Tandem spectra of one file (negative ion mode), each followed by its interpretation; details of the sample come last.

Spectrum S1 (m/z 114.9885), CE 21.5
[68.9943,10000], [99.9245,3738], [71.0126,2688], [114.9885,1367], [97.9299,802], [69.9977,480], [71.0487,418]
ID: Reads as inorganic or metal-containing ion. This scan alone may not settle the call. It comes off at 2199 s.

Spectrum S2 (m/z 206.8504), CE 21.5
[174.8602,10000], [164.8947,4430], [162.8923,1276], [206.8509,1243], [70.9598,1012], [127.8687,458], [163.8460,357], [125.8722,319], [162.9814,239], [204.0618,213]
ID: Reads as inorganic or metal-containing ion. The spectrum may be mixed. It comes off at 2199 s.

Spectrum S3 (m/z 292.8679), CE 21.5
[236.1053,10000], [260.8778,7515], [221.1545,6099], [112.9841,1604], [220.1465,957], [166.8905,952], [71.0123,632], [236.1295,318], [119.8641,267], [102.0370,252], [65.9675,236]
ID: Reads as inorganic or metal-containing ion. This scan alone may not settle the call. The spectrum may be mixed. It comes off at 2200 s.

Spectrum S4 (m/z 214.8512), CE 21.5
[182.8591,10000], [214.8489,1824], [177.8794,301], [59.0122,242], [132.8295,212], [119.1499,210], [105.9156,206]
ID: Reads as inorganic or metal-containing ion. This scan alone may not settle the call. The spectrum may be mixed. It comes off at 2200 s.

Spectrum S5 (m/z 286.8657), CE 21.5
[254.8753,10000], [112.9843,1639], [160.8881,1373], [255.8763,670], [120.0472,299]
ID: Reads as inorganic or metal-containing ion. This scan alone may not settle the call. It comes off at 2200 s.

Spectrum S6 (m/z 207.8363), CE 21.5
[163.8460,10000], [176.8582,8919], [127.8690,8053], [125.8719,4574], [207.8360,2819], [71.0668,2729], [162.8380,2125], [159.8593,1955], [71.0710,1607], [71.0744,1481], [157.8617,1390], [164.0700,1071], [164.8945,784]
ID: Reads as inorganic or metal-containing ion. The spectrum may be mixed. It comes off at 2200 s.

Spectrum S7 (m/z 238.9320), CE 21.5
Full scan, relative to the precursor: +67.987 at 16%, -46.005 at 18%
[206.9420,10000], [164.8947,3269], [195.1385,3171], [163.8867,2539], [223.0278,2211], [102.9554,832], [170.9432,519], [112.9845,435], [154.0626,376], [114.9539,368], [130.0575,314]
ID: Reads as inorganic or metal-containing ion. It comes off at 2201 s.

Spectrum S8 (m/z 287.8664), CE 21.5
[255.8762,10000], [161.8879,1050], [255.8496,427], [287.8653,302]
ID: Reads as inorganic or metal-containing ion. This scan alone may not settle the call. It comes off at 2201 s.

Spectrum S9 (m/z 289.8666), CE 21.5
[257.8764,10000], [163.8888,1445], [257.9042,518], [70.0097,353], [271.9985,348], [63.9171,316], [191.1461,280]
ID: Reads as inorganic or metal-containing ion. This scan alone may not settle the call. It comes off at 2201 s.

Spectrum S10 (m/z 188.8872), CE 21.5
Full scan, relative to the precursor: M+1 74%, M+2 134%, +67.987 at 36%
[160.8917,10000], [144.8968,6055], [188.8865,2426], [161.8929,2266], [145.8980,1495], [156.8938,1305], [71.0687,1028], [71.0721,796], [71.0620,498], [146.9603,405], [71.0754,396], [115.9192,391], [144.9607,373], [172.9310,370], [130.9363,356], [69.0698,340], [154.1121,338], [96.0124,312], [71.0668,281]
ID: Reads as inorganic or metal-containing ion. It comes off at 2202 s.

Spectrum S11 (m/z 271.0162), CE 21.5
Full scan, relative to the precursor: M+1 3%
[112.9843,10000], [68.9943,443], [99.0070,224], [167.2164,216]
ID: Reads as inorganic or metal-containing ion. This scan alone may not settle the call. It comes off at 2202 s.

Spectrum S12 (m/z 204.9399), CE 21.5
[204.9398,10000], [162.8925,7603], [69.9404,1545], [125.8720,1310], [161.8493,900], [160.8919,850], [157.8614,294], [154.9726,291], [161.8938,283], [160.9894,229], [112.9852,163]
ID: Reads as inorganic or metal-containing ion. It comes off at 2202 s.

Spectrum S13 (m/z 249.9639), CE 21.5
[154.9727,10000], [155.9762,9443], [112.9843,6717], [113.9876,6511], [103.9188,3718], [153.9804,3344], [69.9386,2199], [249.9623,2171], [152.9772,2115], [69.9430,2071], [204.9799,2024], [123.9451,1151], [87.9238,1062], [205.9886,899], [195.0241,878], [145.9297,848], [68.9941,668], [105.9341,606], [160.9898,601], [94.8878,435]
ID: Reads as inorganic or metal-containing ion. The spectrum may be mixed. It comes off at 2202 s.

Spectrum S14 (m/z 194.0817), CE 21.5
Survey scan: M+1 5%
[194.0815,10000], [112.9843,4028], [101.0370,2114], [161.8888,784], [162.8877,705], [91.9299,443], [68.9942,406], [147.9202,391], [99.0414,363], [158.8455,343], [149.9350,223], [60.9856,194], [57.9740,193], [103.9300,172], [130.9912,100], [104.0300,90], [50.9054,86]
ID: Reads as inorganic or metal-containing ion. This scan alone may not settle the call. It comes off at 2203 s.

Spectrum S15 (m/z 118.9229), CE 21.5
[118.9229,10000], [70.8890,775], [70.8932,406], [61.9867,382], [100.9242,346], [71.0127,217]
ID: Reads as inorganic or metal-containing ion. The spectrum may be mixed. It comes off at 2203 s.

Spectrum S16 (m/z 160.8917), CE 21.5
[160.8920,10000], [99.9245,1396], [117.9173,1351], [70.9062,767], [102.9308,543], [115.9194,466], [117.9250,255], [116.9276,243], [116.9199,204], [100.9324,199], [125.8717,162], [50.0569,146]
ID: Reads as inorganic or metal-containing ion. The spectrum may be mixed. It comes off at 2203 s.

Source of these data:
Organism or sample type: Solanum lycopersicum
MS platform: Thermo Q Exactive Plus Orbitrap
Run details: material: roots; method: C30 reversed phase, negative mode; treatment: control (no waterlogging); strain: Moneymaker; extract: isopropanol/chloroform/methanol lipid extraction; chromatography: Reversed phase; Thermo Accucore C30 (150 x 2.1mm,2.6um)
Dataset: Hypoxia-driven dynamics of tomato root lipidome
